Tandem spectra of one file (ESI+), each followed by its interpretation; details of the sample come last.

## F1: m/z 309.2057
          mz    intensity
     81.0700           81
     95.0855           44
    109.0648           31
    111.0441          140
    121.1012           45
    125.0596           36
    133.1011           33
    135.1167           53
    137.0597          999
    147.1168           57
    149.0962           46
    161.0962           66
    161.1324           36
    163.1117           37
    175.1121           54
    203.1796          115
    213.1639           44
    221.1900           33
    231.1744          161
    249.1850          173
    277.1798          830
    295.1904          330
Precursor loses CH4O to 277.1798, C2H4O2 to 249.1850. Assigned ions: 295.1904 C17H27O4+, 277.1798 C17H25O3+, 249.1850 C16H25O2+, 137.0597 C8H9O2+. Ion C18H29O4+, likely [M+H]+ of C18H28O4; structure open. Retention time: 10.6 min.

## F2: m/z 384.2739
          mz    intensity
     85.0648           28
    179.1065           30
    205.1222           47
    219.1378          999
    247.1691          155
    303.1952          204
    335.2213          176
Peaks explained: 335.2213 C20H31O4+, 303.1952 C19H27O3+, 205.1222 C13H17O2+. Ion C21H38NO5+, likely [M+NH4]+ of C21H34O5; structure open. Much of the strong signal is not assigned to this ion. Retention time: 10.6 min.

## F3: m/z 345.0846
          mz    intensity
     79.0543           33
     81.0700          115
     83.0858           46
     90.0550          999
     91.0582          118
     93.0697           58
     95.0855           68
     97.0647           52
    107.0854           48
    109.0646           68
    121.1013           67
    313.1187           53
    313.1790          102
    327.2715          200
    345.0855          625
Low-mass fragments fit 121.1013 C9H13+, 109.0646 C7H9O+, 95.0855 C7H11+, 90.0550 C3H8NO2+, 81.0700 C6H9+. Ranked ion formulas (unconfirmed): C13H18N2O7P+ (score 0.20, explains 71%); C14H18ClN2O6+ (score 0.18, explains 71%). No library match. Retention time: 10.6 min.

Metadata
Source given for the study: Ocean Environmental Samples
MS platform: Q Exactive
Run details: method: Q Exactive LC-MS
Title: 220420 PlumesBlooms EnvMetabOrbi
